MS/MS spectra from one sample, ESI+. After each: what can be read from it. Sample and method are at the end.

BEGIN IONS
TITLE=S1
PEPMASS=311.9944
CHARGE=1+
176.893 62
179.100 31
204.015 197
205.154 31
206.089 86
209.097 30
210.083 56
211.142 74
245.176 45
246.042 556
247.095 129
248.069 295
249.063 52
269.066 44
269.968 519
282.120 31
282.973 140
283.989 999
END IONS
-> Likely inorganic or metal-containing ion. A better scan would help confirm this. Observed at 3332 s. Collision energy 35.

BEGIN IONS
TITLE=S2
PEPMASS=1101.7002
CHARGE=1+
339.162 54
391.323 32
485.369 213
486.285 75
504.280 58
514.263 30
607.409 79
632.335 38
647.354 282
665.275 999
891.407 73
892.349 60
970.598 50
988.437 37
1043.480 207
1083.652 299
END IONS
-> Tentatively Aureobasidin A, CCC(C)C1NC(=O)C2CCCN2C(=O)C(Cc2ccccc2)N(C)C(=O)C(Cc2ccccc2)NC(=O)C(C(C)C)N(C)C(=O)C(C(C)CC)OC(=O)C(C(C)(C)O)N(C)C(=O)C(CC(C)C)NC(=O)C(C(C)C)N(C)C1=O or a related isomer (C60H92N8O11, [M+H]+). A better scan would help confirm this. Observed at 3340 s. Collision energy 35.
Possible structures for C60H92N8O11 [M+H]+ (probability): 52% Aureobasidin A, CCC(C)C1NC(=O)C2CCCN2C(=O)C(Cc2ccccc2)N(C)C(=O)C(Cc2ccccc2)NC(=O)C(C(C)C)N(C)C(=O)C(C(C)CC)OC(=O)C(C(C)(C)O)N(C)C(=O)C(CC(C)C)NC(=O)C(C(C)C)N(C)C1=O; 8% CCC(C)C1OC(=O)C(C(C)(C)O)N(C)C(=O)C(CC(C)C)NC(=O)C(C(C)C)N(C)C(=O)C(CC(C)C)NC(=O)C2CCCN2C(=O)C(Cc2ccccc2)N(C)C(=O)C(Cc2ccccc2)NC(=O)C(C(C)C)N(C)C1=O; 3% CCC(C)C1NC(=O)C2CCCN2C(=O)C(Cc2ccccc2)N(C)C(=O)C(Cc2ccccc2)NC(=O)C(C(C)C)N(C)C(=O)C(C(C)CC)OC(=O)C(C(O)CC)N(C)C(=O)C(CC(C)C)NC(=O)C(C(C)C)N(C)C1=O; 3% CCC(C)C1NC(=O)C2CCCN2C(=O)C(Cc2ccccc2)N(C)C(=O)C(Cc2ccccc2)NC(=O)C(C(C)C)N(C)C(=O)C(C(C)CC)OC(=O)C(C(C)CO)N(C)C(=O)C(CC(C)C)NC(=O)C(C(C)C)N(C)C1=O; 34% none of these

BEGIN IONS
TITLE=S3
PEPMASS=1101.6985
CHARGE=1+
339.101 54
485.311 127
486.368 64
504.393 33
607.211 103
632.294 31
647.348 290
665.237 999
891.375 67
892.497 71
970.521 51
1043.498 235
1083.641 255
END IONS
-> Tentatively Aureobasidin A, CCC(C)C1NC(=O)C2CCCN2C(=O)C(Cc2ccccc2)N(C)C(=O)C(Cc2ccccc2)NC(=O)C(C(C)C)N(C)C(=O)C(C(C)CC)OC(=O)C(C(C)(C)O)N(C)C(=O)C(CC(C)C)NC(=O)C(C(C)C)N(C)C1=O or a related isomer (C60H92N8O11, [M+H]+). A better scan would help confirm this. Observed at 3332 s. Collision energy 35.
Possible structures for C60H92N8O11 [M+H]+ (probability): 52% Aureobasidin A, CCC(C)C1NC(=O)C2CCCN2C(=O)C(Cc2ccccc2)N(C)C(=O)C(Cc2ccccc2)NC(=O)C(C(C)C)N(C)C(=O)C(C(C)CC)OC(=O)C(C(C)(C)O)N(C)C(=O)C(CC(C)C)NC(=O)C(C(C)C)N(C)C1=O; 8% CCC(C)C1OC(=O)C(C(C)(C)O)N(C)C(=O)C(CC(C)C)NC(=O)C(C(C)C)N(C)C(=O)C(CC(C)C)NC(=O)C2CCCN2C(=O)C(Cc2ccccc2)N(C)C(=O)C(Cc2ccccc2)NC(=O)C(C(C)C)N(C)C1=O; 3% CCC(C)C1NC(=O)C2CCCN2C(=O)C(Cc2ccccc2)N(C)C(=O)C(Cc2ccccc2)NC(=O)C(C(C)C)N(C)C(=O)C(C(C)CC)OC(=O)C(C(O)CC)N(C)C(=O)C(CC(C)C)NC(=O)C(C(C)C)N(C)C1=O; 3% CCC(C)C1NC(=O)C2CCCN2C(=O)C(Cc2ccccc2)N(C)C(=O)C(Cc2ccccc2)NC(=O)C(C(C)C)N(C)C(=O)C(C(C)CC)OC(=O)C(C(C)CO)N(C)C(=O)C(CC(C)C)NC(=O)C(C(C)C)N(C)C1=O; 34% none of these
Peak assignments: 665.237 C30H33N8O10+

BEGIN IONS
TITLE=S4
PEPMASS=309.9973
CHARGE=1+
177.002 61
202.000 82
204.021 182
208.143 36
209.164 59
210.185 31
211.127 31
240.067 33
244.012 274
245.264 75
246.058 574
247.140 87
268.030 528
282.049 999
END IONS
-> Likely inorganic or metal-containing ion. A better scan would help confirm this. Observed at 3335 s. Collision energy 35.

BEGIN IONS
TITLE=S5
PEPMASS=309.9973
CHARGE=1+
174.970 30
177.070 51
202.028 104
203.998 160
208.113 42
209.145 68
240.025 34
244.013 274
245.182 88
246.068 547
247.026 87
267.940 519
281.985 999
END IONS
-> Likely inorganic or metal-containing ion. A better scan would help confirm this. Observed at 3333 s. Collision energy 35.

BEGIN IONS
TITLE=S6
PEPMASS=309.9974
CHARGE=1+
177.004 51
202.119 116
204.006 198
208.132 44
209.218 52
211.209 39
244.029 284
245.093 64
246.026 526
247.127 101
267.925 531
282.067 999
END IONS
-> Likely inorganic or metal-containing ion. A better scan would help confirm this. Observed at 3329 s. Collision energy 35.

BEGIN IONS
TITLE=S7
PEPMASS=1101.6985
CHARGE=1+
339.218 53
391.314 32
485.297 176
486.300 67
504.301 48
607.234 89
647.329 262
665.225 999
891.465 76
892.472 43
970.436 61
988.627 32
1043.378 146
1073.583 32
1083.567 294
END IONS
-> Tentatively Aureobasidin A, CCC(C)C1NC(=O)C2CCCN2C(=O)C(Cc2ccccc2)N(C)C(=O)C(Cc2ccccc2)NC(=O)C(C(C)C)N(C)C(=O)C(C(C)CC)OC(=O)C(C(C)(C)O)N(C)C(=O)C(CC(C)C)NC(=O)C(C(C)C)N(C)C1=O or a related isomer (C60H92N8O11, [M+H]+). A better scan would help confirm this. Observed at 3333 s. Collision energy 35.
Possible structures for C60H92N8O11 [M+H]+ (probability): 52% Aureobasidin A, CCC(C)C1NC(=O)C2CCCN2C(=O)C(Cc2ccccc2)N(C)C(=O)C(Cc2ccccc2)NC(=O)C(C(C)C)N(C)C(=O)C(C(C)CC)OC(=O)C(C(C)(C)O)N(C)C(=O)C(CC(C)C)NC(=O)C(C(C)C)N(C)C1=O; 8% CCC(C)C1OC(=O)C(C(C)(C)O)N(C)C(=O)C(CC(C)C)NC(=O)C(C(C)C)N(C)C(=O)C(CC(C)C)NC(=O)C2CCCN2C(=O)C(Cc2ccccc2)N(C)C(=O)C(Cc2ccccc2)NC(=O)C(C(C)C)N(C)C1=O; 3% CCC(C)C1NC(=O)C2CCCN2C(=O)C(Cc2ccccc2)N(C)C(=O)C(Cc2ccccc2)NC(=O)C(C(C)C)N(C)C(=O)C(C(C)CC)OC(=O)C(C(O)CC)N(C)C(=O)C(CC(C)C)NC(=O)C(C(C)C)N(C)C1=O; 3% CCC(C)C1NC(=O)C2CCCN2C(=O)C(Cc2ccccc2)N(C)C(=O)C(Cc2ccccc2)NC(=O)C(C(C)C)N(C)C(=O)C(C(C)CC)OC(=O)C(C(C)CO)N(C)C(=O)C(CC(C)C)NC(=O)C(C(C)C)N(C)C1=O; 34% none of these
Peak assignments: 891.465 C45H63N8O11+

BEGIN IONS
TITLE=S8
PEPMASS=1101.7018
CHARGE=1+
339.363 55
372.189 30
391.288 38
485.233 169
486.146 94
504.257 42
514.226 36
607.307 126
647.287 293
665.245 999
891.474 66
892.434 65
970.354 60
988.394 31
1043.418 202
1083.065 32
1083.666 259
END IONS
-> Tentatively Aureobasidin A, CCC(C)C1NC(=O)C2CCCN2C(=O)C(Cc2ccccc2)N(C)C(=O)C(Cc2ccccc2)NC(=O)C(C(C)C)N(C)C(=O)C(C(C)CC)OC(=O)C(C(C)(C)O)N(C)C(=O)C(CC(C)C)NC(=O)C(C(C)C)N(C)C1=O or a related isomer (C60H92N8O11, [M+H]+). A better scan would help confirm this. Observed at 3337 s. Collision energy 35.
Possible structures for C60H92N8O11 [M+H]+ (probability): 52% Aureobasidin A, CCC(C)C1NC(=O)C2CCCN2C(=O)C(Cc2ccccc2)N(C)C(=O)C(Cc2ccccc2)NC(=O)C(C(C)C)N(C)C(=O)C(C(C)CC)OC(=O)C(C(C)(C)O)N(C)C(=O)C(CC(C)C)NC(=O)C(C(C)C)N(C)C1=O; 8% CCC(C)C1OC(=O)C(C(C)(C)O)N(C)C(=O)C(CC(C)C)NC(=O)C(C(C)C)N(C)C(=O)C(CC(C)C)NC(=O)C2CCCN2C(=O)C(Cc2ccccc2)N(C)C(=O)C(Cc2ccccc2)NC(=O)C(C(C)C)N(C)C1=O; 3% CCC(C)C1NC(=O)C2CCCN2C(=O)C(Cc2ccccc2)N(C)C(=O)C(Cc2ccccc2)NC(=O)C(C(C)C)N(C)C(=O)C(C(C)CC)OC(=O)C(C(O)CC)N(C)C(=O)C(CC(C)C)NC(=O)C(C(C)C)N(C)C1=O; 3% CCC(C)C1NC(=O)C2CCCN2C(=O)C(Cc2ccccc2)N(C)C(=O)C(Cc2ccccc2)NC(=O)C(C(C)C)N(C)C(=O)C(C(C)CC)OC(=O)C(C(C)CO)N(C)C(=O)C(CC(C)C)NC(=O)C(C(C)C)N(C)C1=O; 34% none of these
Peak assignments: 665.245 C33H37N4O11+; 339.363 C23H47O+

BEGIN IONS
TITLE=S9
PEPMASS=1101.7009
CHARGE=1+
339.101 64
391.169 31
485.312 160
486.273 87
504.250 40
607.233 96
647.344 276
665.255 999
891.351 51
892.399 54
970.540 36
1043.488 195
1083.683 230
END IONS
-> Tentatively Aureobasidin A, CCC(C)C1NC(=O)C2CCCN2C(=O)C(Cc2ccccc2)N(C)C(=O)C(Cc2ccccc2)NC(=O)C(C(C)C)N(C)C(=O)C(C(C)CC)OC(=O)C(C(C)(C)O)N(C)C(=O)C(CC(C)C)NC(=O)C(C(C)C)N(C)C1=O or a related isomer (C60H92N8O11, [M+H]+). A better scan would help confirm this. Observed at 3329 s. Collision energy 35.
Possible structures for C60H92N8O11 [M+H]+ (probability): 52% Aureobasidin A, CCC(C)C1NC(=O)C2CCCN2C(=O)C(Cc2ccccc2)N(C)C(=O)C(Cc2ccccc2)NC(=O)C(C(C)C)N(C)C(=O)C(C(C)CC)OC(=O)C(C(C)(C)O)N(C)C(=O)C(CC(C)C)NC(=O)C(C(C)C)N(C)C1=O; 8% CCC(C)C1OC(=O)C(C(C)(C)O)N(C)C(=O)C(CC(C)C)NC(=O)C(C(C)C)N(C)C(=O)C(CC(C)C)NC(=O)C2CCCN2C(=O)C(Cc2ccccc2)N(C)C(=O)C(Cc2ccccc2)NC(=O)C(C(C)C)N(C)C1=O; 3% CCC(C)C1NC(=O)C2CCCN2C(=O)C(Cc2ccccc2)N(C)C(=O)C(Cc2ccccc2)NC(=O)C(C(C)C)N(C)C(=O)C(C(C)CC)OC(=O)C(C(O)CC)N(C)C(=O)C(CC(C)C)NC(=O)C(C(C)C)N(C)C1=O; 3% CCC(C)C1NC(=O)C2CCCN2C(=O)C(Cc2ccccc2)N(C)C(=O)C(Cc2ccccc2)NC(=O)C(C(C)C)N(C)C(=O)C(C(C)CC)OC(=O)C(C(C)CO)N(C)C(=O)C(CC(C)C)NC(=O)C(C(C)C)N(C)C1=O; 34% none of these
Peak assignments: 1083.683 C60H91N8O10+ loss of H2O; 665.255 C32H37N6O10+

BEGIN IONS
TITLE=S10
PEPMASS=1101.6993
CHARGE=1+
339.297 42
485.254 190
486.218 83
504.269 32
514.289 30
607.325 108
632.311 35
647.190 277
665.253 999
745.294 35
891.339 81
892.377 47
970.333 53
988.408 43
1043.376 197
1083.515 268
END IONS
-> Tentatively Aureobasidin A, CCC(C)C1NC(=O)C2CCCN2C(=O)C(Cc2ccccc2)N(C)C(=O)C(Cc2ccccc2)NC(=O)C(C(C)C)N(C)C(=O)C(C(C)CC)OC(=O)C(C(C)(C)O)N(C)C(=O)C(CC(C)C)NC(=O)C(C(C)C)N(C)C1=O or a related isomer (C60H92N8O11, [M+H]+). A better scan would help confirm this. Observed at 3338 s. Collision energy 35.
Possible structures for C60H92N8O11 [M+H]+ (probability): 52% Aureobasidin A, CCC(C)C1NC(=O)C2CCCN2C(=O)C(Cc2ccccc2)N(C)C(=O)C(Cc2ccccc2)NC(=O)C(C(C)C)N(C)C(=O)C(C(C)CC)OC(=O)C(C(C)(C)O)N(C)C(=O)C(CC(C)C)NC(=O)C(C(C)C)N(C)C1=O; 8% CCC(C)C1OC(=O)C(C(C)(C)O)N(C)C(=O)C(CC(C)C)NC(=O)C(C(C)C)N(C)C(=O)C(CC(C)C)NC(=O)C2CCCN2C(=O)C(Cc2ccccc2)N(C)C(=O)C(Cc2ccccc2)NC(=O)C(C(C)C)N(C)C1=O; 3% CCC(C)C1NC(=O)C2CCCN2C(=O)C(Cc2ccccc2)N(C)C(=O)C(Cc2ccccc2)NC(=O)C(C(C)C)N(C)C(=O)C(C(C)CC)OC(=O)C(C(O)CC)N(C)C(=O)C(CC(C)C)NC(=O)C(C(C)C)N(C)C1=O; 3% CCC(C)C1NC(=O)C2CCCN2C(=O)C(Cc2ccccc2)N(C)C(=O)C(Cc2ccccc2)NC(=O)C(C(C)C)N(C)C(=O)C(C(C)CC)OC(=O)C(C(C)CO)N(C)C(=O)C(CC(C)C)NC(=O)C(C(C)C)N(C)C1=O; 34% none of these
Peak assignments: 665.253 C32H37N6O10+; 339.297 C16H35N8+

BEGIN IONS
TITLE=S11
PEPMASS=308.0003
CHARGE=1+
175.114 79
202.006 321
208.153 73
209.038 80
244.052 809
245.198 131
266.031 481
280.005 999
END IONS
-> Likely inorganic or metal-containing ion. A better scan would help confirm this. Observed at 3333 s. Collision energy 35.

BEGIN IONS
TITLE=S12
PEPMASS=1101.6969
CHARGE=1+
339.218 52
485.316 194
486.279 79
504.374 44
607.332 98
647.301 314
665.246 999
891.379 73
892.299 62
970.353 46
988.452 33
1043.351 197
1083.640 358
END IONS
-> Tentatively Aureobasidin A, CCC(C)C1NC(=O)C2CCCN2C(=O)C(Cc2ccccc2)N(C)C(=O)C(Cc2ccccc2)NC(=O)C(C(C)C)N(C)C(=O)C(C(C)CC)OC(=O)C(C(C)(C)O)N(C)C(=O)C(CC(C)C)NC(=O)C(C(C)C)N(C)C1=O or a related isomer (C60H92N8O11, [M+H]+). Observed at 3335 s. Collision energy 35.
Possible structures for C60H92N8O11 [M+H]+ (probability): 56% Aureobasidin A, CCC(C)C1NC(=O)C2CCCN2C(=O)C(Cc2ccccc2)N(C)C(=O)C(Cc2ccccc2)NC(=O)C(C(C)C)N(C)C(=O)C(C(C)CC)OC(=O)C(C(C)(C)O)N(C)C(=O)C(CC(C)C)NC(=O)C(C(C)C)N(C)C1=O; 10% CCC(C)C1OC(=O)C(C(C)(C)O)N(C)C(=O)C(CC(C)C)NC(=O)C(C(C)C)N(C)C(=O)C(CC(C)C)NC(=O)C2CCCN2C(=O)C(Cc2ccccc2)N(C)C(=O)C(Cc2ccccc2)NC(=O)C(C(C)C)N(C)C1=O; 4% CCC(C)C1NC(=O)C2CCCN2C(=O)C(Cc2ccccc2)N(C)C(=O)C(Cc2ccccc2)NC(=O)C(C(C)C)N(C)C(=O)C(C(C)CC)OC(=O)C(C(O)CC)N(C)C(=O)C(CC(C)C)NC(=O)C(C(C)C)N(C)C1=O; 3% CCC(C)C1NC(=O)C2CCCN2C(=O)C(Cc2ccccc2)N(C)C(=O)C(Cc2ccccc2)NC(=O)C(C(C)C)N(C)C(=O)C(C(C)CC)OC(=O)C(C(C)CO)N(C)C(=O)C(CC(C)C)NC(=O)C(C(C)C)N(C)C1=O; 27% none of these
Peak assignments: 665.246 C33H37N4O11+

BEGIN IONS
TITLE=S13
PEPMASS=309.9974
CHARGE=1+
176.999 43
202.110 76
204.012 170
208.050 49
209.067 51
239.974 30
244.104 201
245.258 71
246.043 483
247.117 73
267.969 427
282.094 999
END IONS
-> Likely inorganic or metal-containing ion. A better scan would help confirm this. Observed at 3336 s. Collision energy 35.

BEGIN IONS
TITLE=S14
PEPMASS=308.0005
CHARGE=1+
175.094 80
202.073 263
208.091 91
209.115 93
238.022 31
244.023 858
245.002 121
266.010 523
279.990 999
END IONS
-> Likely inorganic or metal-containing ion. A better scan would help confirm this. Observed at 3328 s. Collision energy 35.

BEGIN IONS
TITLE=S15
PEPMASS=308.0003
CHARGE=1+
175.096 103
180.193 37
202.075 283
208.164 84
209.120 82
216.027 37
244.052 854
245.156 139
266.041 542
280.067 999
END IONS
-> Likely inorganic or metal-containing ion. A better scan would help confirm this. Observed at 3334 s. Collision energy 35.

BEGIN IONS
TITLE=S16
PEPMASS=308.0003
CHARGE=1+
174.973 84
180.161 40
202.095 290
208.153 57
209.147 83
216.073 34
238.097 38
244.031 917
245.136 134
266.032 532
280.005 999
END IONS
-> Likely inorganic or metal-containing ion. A better scan would help confirm this. Observed at 3338 s. Collision energy 35.

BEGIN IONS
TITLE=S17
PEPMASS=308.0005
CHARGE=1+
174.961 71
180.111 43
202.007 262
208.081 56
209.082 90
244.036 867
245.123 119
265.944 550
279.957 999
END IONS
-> Likely inorganic or metal-containing ion. A better scan would help confirm this. Observed at 3339 s. Collision energy 35.

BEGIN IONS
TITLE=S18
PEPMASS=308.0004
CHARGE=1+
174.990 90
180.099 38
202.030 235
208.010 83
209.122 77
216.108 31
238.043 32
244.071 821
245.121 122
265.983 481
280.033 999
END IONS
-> Likely inorganic or metal-containing ion. A better scan would help confirm this. Observed at 3331 s. Collision energy 35.

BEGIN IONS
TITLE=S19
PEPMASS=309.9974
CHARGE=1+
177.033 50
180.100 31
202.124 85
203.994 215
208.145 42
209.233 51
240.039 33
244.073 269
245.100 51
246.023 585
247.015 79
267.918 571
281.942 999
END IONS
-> Likely inorganic or metal-containing ion. A better scan would help confirm this. Observed at 3340 s. Collision energy 35.

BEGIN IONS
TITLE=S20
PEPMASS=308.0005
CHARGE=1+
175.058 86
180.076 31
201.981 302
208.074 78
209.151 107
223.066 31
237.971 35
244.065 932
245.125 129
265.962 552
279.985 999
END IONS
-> Likely inorganic or metal-containing ion. Observed at 3336 s. Collision energy 35.

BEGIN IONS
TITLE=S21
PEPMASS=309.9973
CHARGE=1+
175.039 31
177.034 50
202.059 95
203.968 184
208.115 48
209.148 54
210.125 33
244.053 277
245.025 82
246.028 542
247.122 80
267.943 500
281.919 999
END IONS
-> Likely inorganic or metal-containing ion. A better scan would help confirm this. Observed at 3332 s. Collision energy 35.

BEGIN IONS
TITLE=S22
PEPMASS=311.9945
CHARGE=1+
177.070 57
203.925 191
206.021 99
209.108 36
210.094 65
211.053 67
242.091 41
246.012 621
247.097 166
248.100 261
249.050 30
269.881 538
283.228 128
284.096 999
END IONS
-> Likely inorganic or metal-containing ion. A better scan would help confirm this. Observed at 3329 s. Collision energy 35.

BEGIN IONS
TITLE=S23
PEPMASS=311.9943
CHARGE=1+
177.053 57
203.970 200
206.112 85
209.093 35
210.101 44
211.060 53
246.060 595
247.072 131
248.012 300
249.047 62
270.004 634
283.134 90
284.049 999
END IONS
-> Likely inorganic or metal-containing ion. A better scan would help confirm this. Observed at 3334 s. Collision energy 35.

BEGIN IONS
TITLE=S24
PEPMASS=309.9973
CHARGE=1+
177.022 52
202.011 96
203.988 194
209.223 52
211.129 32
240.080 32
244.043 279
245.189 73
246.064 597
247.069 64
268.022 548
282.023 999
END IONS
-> Likely inorganic or metal-containing ion. A better scan would help confirm this. Observed at 3338 s. Collision energy 35.

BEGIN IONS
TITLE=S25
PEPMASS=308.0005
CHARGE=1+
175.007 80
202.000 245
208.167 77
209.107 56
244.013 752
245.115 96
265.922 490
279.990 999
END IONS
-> Likely inorganic or metal-containing ion. A better scan would help confirm this. Observed at 3341 s. Collision energy 35.

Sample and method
Species named by the depositors: Brassica oleracea var. capitata
Acquired on: LTQ-FT (Thermo Fisher Scientific)
Run details: organism: Brassica oleracea var. capitata; cultivar: T-767; tissue: leaf
Dataset: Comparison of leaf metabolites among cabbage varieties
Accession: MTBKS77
